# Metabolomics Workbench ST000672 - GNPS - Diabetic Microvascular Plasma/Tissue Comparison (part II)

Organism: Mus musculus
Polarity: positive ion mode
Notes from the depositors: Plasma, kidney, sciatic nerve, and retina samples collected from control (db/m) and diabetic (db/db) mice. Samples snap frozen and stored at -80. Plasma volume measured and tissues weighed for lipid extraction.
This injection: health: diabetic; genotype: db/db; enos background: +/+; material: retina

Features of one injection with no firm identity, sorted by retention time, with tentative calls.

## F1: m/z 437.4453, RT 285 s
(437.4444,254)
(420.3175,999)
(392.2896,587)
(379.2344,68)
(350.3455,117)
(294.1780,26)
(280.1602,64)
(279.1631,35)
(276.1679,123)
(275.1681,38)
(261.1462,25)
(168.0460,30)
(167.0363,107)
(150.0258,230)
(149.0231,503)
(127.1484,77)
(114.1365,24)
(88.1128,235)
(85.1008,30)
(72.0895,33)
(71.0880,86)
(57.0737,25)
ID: Tentative composition C28H57N2O+. A better scan would help confirm this. Much of the strong signal is not assigned to this ion.

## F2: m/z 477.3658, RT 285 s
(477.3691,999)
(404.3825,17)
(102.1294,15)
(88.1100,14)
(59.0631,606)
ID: Tentative composition C28H49N2O4+. Another ion of the same compound would help confirm this.

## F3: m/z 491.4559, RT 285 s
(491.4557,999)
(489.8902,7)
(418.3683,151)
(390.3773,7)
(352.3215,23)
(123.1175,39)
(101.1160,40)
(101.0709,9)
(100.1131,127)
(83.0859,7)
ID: Tentatively CCCCCCCCCCCCCCCCCCC1CC(=O)N(C2CC(C)(C)NC(C)(C)C2)C1=O or a related isomer (C31H58N2O2, [M+H]+). Estimated probability 0.70.
Peaks:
- m/z 491.4557 C31H59N2O2+ precursor
- m/z 418.3683 C27H48NO2+
- m/z 352.3215 C22H42NO2+
- m/z 123.1175 C9H15+
- m/z 101.0709 C4H9N2O+
- m/z 100.1131 C6H14N+
- m/z 83.0859 C6H11+
Structure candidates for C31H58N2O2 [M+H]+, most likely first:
- 70% CCCCCCCCCCCCCCCCCCC1CC(=O)N(C2CC(C)(C)NC(C)(C)C2)C1=O
- 30% other

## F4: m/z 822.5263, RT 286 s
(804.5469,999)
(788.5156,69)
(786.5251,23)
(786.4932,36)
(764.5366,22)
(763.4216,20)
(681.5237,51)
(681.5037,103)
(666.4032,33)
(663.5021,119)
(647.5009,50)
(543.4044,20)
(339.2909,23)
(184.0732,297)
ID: Tentative composition C43H78NNaO10P+. Another ion of the same compound would help confirm this.

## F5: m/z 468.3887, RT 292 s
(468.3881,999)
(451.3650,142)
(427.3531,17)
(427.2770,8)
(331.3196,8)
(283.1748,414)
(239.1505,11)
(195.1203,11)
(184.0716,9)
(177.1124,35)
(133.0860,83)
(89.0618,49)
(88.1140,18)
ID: Tentatively Hexaethylene glycol monododecyl ether, CCCCCCCCCCCCOCCOCCOCCOCCOCCOCCO or a related isomer (C24H50O7, [M+NH4]+). Likely class: Organooxygen compounds. Estimated probability 0.51.
Peaks:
- m/z 468.3881 C24H54NO7+ precursor
- m/z 451.3650 C24H51O7+
- m/z 283.1748 C12H27O7+
Structure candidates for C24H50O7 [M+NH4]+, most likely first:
- 27% Hexaethylene glycol monododecyl ether, CCCCCCCCCCCCOCCOCCOCCOCCOCCOCCO
- 4% CCCCCCCCCCC(C)OCCOCCOCCOCCOCCOCCO (in silico)
- 3% CCCCCCCC(CCCC)OCCOCCOCCOCCOCCOCCO
- 66% other

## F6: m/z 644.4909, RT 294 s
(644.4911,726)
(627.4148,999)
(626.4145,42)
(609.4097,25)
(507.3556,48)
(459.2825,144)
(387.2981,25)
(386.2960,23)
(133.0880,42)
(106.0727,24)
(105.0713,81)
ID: Ion formula C32H70NO11+; adduct and structure open. A better scan would help confirm this.

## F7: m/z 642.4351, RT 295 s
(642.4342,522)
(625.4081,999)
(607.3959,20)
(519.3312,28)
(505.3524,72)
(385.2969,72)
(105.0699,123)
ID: Tentative composition C38H60NO7+. Estimated probability 0.51.
Peaks:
- m/z 642.4342 C38H60NO7+ precursor
- m/z 625.4081 C38H57O7+
- m/z 505.3524 C30H49O6+
- m/z 385.2969 C22H41O5+
- m/z 105.0699 C8H9+
Structure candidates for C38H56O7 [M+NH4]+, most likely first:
- 10% CCCCCCCCCCCCCCCC(=O)OCC(O)C1OC(c2ccc(C)cc2)OC2COC(c3ccc(C)cc3)OC21 (in silico)
- 90% other

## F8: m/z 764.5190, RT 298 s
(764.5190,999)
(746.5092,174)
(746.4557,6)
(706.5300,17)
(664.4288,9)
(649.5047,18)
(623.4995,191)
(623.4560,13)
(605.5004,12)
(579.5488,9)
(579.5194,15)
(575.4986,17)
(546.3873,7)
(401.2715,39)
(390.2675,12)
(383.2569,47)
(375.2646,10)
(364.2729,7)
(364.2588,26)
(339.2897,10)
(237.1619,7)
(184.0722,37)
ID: Ion formula C43H75NO8P+; adduct and structure open. Likely class: Glycerophospholipids. Estimated probability 0.99.
Peaks:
- m/z 764.5190 C43H75NO8P+ precursor
- m/z 746.5092 C43H73NO7P+
- m/z 579.5488 C41H71O+
- m/z 375.2646 C20H40O4P+
- m/z 364.2588 C18H39NO4P+
- m/z 339.2897 C21H39O3+
- m/z 184.0722 C5H15NO4P+

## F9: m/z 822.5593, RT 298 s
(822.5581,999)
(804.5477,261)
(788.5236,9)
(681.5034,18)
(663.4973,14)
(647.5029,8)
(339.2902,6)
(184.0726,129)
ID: Tentative composition C46H81NO9P+.

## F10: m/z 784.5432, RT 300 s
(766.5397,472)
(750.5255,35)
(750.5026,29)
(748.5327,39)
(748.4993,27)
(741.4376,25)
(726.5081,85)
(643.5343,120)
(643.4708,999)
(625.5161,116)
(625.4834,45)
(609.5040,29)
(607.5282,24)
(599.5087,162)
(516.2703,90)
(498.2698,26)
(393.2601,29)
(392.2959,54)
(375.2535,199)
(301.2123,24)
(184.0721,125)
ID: Tentative composition C43H79NO9P+. Estimated probability 0.56.
Peaks:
- m/z 766.5397 C43H77NO8P+
- m/z 726.5081 C40H73NO8P+
- m/z 643.5343 C41H71O5+
- m/z 643.4708 C36H68O7P+
- m/z 516.2703 C25H43NO8P+
- m/z 392.2959 C27H38NO+
- m/z 375.2535 C23H35O4+
- m/z 184.0721 C5H15NO4P+

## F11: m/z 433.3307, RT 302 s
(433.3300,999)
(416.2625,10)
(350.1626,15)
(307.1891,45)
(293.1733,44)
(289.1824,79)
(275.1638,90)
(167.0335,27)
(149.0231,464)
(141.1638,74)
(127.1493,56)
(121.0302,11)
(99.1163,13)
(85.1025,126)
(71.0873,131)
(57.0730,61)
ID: C27H45O4+; most likely C27H44O4 as [M+H]+. No structure assigned. Estimated probability 1.00.
Peaks:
- m/z 433.3300 C27H45O4+ precursor
- m/z 307.1891 C18H27O4+
- m/z 293.1733 C17H25O4+
- m/z 275.1638 C17H23O3+
- m/z 167.0335 C8H7O4+
- m/z 149.0231 C8H5O3+
- m/z 141.1638 C10H21+
- m/z 127.1493 C9H19+
Structure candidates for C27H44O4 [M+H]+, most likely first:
- 30% 2-O-decyl 1-O-nonyl benzene-1,2-dicarboxylate, CCCCCCCCCCOC(=O)c1ccccc1C(=O)OCCCCCCCCC
- 3% CC(C)CCCCCCCOC(=O)c1ccccc1C(=O)OCCCCCCC(C)C
- 3% CC(CCCOC(=O)c1ccccc1C(=O)OCCC(C)CC(C)(C)C)CC(C)(C)C (in silico)
- 64% other

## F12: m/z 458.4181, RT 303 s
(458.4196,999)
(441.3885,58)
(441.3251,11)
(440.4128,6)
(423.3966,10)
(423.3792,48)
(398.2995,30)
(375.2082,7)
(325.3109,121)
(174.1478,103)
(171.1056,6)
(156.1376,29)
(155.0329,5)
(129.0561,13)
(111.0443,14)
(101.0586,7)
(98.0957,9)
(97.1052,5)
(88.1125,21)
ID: C27H56NO4+; most likely C27H55NO4 as [M+H]+. No structure assigned. Estimated probability 0.86.
Peaks:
- m/z 458.4196 C27H56NO4+ precursor
- m/z 440.4128 C27H54NO3+
- m/z 325.3109 C21H41O2+
- m/z 174.1478 C9H20NO2+
- m/z 156.1376 C9H18NO+
- m/z 111.0443 C6H7O2+
- m/z 101.0586 C5H9O2+
- m/z 98.0957 C6H12N+
- m/z 88.1125 C5H14N+
Structure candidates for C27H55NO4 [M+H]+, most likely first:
- 10% CCCCCCCCCCCCCCCCCC(=O)OC(C)CN(CC(C)O)CC(C)O (in silico)
- 90% other

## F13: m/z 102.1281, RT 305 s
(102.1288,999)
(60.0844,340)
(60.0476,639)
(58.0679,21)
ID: Tentative composition C6H16N+.

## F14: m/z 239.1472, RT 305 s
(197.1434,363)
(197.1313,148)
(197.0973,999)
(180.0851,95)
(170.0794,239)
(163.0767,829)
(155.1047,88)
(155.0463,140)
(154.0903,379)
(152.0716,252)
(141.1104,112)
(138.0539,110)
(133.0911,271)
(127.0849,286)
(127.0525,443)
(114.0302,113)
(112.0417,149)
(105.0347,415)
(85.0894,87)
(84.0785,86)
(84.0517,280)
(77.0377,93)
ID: Not annotated.

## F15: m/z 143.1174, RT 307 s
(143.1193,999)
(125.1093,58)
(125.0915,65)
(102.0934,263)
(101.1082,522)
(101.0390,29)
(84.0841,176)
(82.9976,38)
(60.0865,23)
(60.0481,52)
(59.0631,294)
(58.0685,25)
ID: Tentative composition C7H15N2O+. Another ion of the same compound would help confirm this.
